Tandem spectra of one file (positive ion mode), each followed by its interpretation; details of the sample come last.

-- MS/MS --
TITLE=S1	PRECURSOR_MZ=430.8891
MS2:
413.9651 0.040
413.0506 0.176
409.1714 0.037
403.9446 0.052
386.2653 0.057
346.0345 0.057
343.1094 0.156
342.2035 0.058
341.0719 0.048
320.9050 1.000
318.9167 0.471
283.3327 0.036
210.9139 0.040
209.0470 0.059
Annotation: Likely inorganic or metal-containing ion. A better scan would help confirm this. Eluted at 1.3 min.

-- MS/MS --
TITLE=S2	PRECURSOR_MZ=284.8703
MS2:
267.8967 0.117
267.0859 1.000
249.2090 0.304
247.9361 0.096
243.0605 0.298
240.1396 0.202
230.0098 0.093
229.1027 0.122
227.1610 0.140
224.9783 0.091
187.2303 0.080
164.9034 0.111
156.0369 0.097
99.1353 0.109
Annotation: Likely inorganic or metal-containing ion. A better scan would help confirm this. Eluted at 1.4 min.

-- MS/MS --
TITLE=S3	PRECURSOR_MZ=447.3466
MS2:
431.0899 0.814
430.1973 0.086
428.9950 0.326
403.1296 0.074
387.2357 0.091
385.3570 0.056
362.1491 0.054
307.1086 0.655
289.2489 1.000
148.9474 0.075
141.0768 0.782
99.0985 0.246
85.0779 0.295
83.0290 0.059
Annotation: Best ion formula, uncertain: C28H47O4+. Much of the strong signal is not assigned to this ion. Eluted at 1.4 min.

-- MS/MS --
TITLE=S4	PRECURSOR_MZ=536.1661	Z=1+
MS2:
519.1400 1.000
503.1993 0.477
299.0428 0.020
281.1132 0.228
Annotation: Likely siloxane background ion. A better scan would help confirm this. Eluted at 1.4 min.

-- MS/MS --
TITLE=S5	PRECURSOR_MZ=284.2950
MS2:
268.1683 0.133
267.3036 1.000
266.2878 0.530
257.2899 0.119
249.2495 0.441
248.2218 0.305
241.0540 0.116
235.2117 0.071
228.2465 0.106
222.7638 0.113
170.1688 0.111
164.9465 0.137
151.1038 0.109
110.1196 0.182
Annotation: Best ion formula, uncertain: C18H38NO+. Eluted at 1.5 min.

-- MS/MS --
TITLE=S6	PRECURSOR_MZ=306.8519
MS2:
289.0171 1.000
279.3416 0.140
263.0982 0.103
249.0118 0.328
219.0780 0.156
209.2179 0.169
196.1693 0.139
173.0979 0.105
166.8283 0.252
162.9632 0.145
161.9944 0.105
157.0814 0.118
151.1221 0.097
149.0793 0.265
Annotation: Likely inorganic or metal-containing ion. A better scan would help confirm this. Eluted at 1.5 min.

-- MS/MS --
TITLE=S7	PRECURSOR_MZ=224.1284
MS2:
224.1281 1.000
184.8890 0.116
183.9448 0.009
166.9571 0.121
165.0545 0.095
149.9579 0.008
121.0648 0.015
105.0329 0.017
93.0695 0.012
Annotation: Best ion formula, uncertain: C12H18NO3+. The call may need more than this one scan. Eluted at 1.5 min.

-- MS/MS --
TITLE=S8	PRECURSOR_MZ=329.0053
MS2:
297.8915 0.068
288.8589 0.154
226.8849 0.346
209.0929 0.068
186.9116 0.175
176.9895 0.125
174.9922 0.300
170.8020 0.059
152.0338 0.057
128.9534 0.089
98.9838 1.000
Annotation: Likely inorganic or metal-containing ion. Eluted at 1.6 min.

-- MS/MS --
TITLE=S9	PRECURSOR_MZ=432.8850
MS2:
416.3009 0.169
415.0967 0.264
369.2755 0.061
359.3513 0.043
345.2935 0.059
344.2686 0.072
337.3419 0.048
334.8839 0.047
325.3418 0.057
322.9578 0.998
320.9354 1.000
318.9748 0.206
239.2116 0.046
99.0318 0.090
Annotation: Likely inorganic or metal-containing ion. A better scan would help confirm this. Eluted at 1.7 min.

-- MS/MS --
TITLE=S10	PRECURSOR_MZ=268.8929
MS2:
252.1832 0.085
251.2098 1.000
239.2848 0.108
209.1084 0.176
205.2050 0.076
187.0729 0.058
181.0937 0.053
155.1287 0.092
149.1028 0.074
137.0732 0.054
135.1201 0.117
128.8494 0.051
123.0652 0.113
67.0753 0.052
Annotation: Likely inorganic or metal-containing ion. A better scan would help confirm this. Eluted at 1.7 min.

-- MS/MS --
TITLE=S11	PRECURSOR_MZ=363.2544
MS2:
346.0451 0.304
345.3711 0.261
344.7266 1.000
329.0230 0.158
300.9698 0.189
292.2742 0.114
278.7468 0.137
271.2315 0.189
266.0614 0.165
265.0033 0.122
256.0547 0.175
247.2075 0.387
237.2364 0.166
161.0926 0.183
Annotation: Best ion formula, uncertain: C22H35O4+. A better scan would help confirm this. Much of the strong signal is not assigned to this ion. Eluted at 1.7 min.

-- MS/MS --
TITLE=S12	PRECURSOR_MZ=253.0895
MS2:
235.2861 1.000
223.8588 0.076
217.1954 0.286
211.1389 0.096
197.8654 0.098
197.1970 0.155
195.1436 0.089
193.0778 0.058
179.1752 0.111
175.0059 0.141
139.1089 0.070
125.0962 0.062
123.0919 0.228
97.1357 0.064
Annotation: Low-mass fragments fit 125.0962 C8H13O+. No confident formula. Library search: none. Eluted at 1.8 min.

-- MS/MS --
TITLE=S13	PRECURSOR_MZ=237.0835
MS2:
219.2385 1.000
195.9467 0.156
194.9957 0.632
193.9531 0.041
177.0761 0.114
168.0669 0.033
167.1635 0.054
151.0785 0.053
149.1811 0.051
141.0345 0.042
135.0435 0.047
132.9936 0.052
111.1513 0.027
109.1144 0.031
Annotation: Likely calcium adduct ion: CaC8H21O3S+. A better scan would help confirm this. Eluted at 1.9 min.

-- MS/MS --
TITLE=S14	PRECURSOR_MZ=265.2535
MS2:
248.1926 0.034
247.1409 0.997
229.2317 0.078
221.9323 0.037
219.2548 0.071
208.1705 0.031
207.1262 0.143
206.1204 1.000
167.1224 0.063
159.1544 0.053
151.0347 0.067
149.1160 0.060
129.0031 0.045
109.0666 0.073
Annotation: Best ion formula, uncertain: C18H33O+. A better scan would help confirm this. Much of the strong signal is not assigned to this ion. Eluted at 2.0 min.

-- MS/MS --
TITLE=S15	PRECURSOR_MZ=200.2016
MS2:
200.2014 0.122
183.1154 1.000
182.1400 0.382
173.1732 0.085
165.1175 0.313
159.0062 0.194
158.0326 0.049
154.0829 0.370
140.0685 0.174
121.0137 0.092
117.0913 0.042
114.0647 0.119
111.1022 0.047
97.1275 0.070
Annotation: Best ion formula, uncertain: C12H26NO+. A better scan would help confirm this. Much of the strong signal is not assigned to this ion. Eluted at 2.0 min.

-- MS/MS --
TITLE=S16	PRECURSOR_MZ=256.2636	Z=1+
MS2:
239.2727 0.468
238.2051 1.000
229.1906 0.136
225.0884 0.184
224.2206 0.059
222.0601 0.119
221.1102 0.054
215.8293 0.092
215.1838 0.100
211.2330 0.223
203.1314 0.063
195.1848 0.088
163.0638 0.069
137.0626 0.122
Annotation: Best ion formula, uncertain: C16H34NO+. A better scan would help confirm this. Eluted at 2.0 min.

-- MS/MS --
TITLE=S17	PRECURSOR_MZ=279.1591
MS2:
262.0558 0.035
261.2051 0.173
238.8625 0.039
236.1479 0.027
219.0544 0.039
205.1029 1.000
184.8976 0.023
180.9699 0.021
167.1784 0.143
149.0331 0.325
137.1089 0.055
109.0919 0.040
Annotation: Best ion formula, uncertain: C16H23O4+. A better scan would help confirm this. Eluted at 2.1 min.

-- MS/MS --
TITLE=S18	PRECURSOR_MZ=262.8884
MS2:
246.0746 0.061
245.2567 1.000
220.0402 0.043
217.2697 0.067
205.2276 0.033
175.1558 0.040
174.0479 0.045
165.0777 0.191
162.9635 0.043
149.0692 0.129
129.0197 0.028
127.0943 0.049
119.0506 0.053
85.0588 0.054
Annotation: Likely inorganic or metal-containing ion. A better scan would help confirm this. Eluted at 2.3 min.

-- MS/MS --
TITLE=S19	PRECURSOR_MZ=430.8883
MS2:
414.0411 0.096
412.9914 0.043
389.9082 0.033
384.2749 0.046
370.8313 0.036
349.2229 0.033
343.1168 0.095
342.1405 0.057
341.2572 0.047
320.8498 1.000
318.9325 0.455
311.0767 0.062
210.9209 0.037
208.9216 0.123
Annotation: Likely inorganic or metal-containing ion. A better scan would help confirm this. Eluted at 2.3 min.

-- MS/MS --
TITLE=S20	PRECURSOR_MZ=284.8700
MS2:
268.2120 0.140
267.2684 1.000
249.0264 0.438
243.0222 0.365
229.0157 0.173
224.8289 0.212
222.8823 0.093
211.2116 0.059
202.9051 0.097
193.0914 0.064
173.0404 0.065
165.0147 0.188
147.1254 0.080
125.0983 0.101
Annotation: Likely inorganic or metal-containing ion. A better scan would help confirm this. Eluted at 2.4 min.

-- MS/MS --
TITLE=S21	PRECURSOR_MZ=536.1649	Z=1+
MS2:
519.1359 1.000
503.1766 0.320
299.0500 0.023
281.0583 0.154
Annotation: Likely siloxane background ion. A better scan would help confirm this. Eluted at 2.5 min.

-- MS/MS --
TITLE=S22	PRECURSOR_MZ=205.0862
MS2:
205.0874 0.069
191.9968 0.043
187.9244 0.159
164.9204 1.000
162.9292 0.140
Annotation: Likely inorganic or metal-containing ion. Eluted at 2.5 min.

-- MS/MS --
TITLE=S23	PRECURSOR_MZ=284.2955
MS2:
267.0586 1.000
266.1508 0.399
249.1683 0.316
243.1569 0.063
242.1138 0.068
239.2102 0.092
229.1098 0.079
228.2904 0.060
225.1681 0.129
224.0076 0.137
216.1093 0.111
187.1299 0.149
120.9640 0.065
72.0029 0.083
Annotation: Best ion formula, uncertain: C18H38NO+. A better scan would help confirm this. Eluted at 2.5 min.

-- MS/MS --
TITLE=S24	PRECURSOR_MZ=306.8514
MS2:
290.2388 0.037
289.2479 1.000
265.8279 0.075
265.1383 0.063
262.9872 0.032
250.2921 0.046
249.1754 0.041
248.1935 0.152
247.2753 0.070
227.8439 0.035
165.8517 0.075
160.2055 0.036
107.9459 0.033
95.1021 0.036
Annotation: Likely inorganic or metal-containing ion. A better scan would help confirm this. Eluted at 2.6 min.

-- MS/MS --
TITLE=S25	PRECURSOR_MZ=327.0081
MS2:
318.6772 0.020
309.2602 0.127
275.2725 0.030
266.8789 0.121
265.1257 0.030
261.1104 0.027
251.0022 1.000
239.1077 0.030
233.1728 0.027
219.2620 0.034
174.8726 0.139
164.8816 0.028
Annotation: Best ion formula, uncertain: C9H19Cl3O4P+. A better scan would help confirm this. Eluted at 2.6 min.

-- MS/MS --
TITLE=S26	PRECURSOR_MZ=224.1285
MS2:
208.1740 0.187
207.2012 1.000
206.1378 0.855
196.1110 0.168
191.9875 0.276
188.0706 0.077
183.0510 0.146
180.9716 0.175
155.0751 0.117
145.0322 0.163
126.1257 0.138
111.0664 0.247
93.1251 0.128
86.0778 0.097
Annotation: Best ion formula, uncertain: C12H18NO3+. A better scan would help confirm this. Much of the strong signal is not assigned to this ion. Eluted at 2.7 min.

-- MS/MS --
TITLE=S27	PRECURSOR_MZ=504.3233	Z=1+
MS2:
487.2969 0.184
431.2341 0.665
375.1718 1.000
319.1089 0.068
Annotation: Best ion formula, uncertain: C29H47NO4P+. Eluted at 2.7 min.
Peak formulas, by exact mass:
- 319.1089 = C17H20O4P+
- 375.1718 = C21H28O4P+
- 431.2341 = C25H36O4P+ (loss of C4H11N)
- 487.2969 = C29H44O4P+ (loss of NH3)
Candidates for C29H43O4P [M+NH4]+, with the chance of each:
- CC(C)(C)c1cc2c(c(C(C)(C)C)c1)OP(=O)(O)Oc1c(cc(C(C)(C)C)cc1C(C)(C)C)C2 (47%)
- something else (53%)

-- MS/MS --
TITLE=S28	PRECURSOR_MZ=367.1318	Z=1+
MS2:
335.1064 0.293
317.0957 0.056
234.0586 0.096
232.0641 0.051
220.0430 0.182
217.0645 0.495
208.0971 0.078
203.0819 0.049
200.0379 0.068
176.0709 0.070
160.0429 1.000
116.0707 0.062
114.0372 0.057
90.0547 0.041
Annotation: Likely COC(=O)C(NC(=O)Cc1ccccc1)C1NC(C(=O)O)C(C)(C)S1 (C17H22N2O5S, [M+H]+). Eluted at 2.7 min.
Peak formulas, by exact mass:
- 90.0547 = C3H8NO2+
- 114.0372 = C5H8NS+
- 116.0707 = C5H10NO2+
- 160.0429 = C6H10NO2S+ (piece *C1NC(C(=O)O)C(C)(C)S1)
- 176.0709 = C10H10NO2+
- 200.0379 = C8H10NO3S+
- 203.0819 = C11H11N2O2+
- 208.0971 = C11H14NO3+ (piece *C(NC(=O)Cc1ccccc1)C(=O)OC)
- 220.0430 = C11H10NO2S+
- 232.0641 = C9H14NO4S+ (piece *C(C(=O)OC)C1NC(C(=O)O)C(C)(C)S1)
- 234.0586 = C12H12NO2S+
- 317.0957 = C16H17N2O3S+ (loss of CH6O2)
- 335.1064 = C16H19N2O4S+ (loss of CH4O)
Candidates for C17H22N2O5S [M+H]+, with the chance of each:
- COC(=O)C(NC(=O)Cc1ccccc1)C1NC(C(=O)O)C(C)(C)S1 (72%)
- something else (28%)

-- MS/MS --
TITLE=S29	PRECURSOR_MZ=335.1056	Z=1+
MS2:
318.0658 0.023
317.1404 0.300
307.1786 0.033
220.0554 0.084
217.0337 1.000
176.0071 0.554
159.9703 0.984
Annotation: The ion is C16H19N2O4S+. A better scan would help confirm this. Eluted at 2.7 min.

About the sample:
Sample origin: Homo sapiens
Acquired on: LTQ Orbitrap Velos
Material: Calu-3 2B4 cells
Treatment: MERS-CoV delta4b mutant infection
Method: lipidomics, positive mode
Time: 12 hours
Project: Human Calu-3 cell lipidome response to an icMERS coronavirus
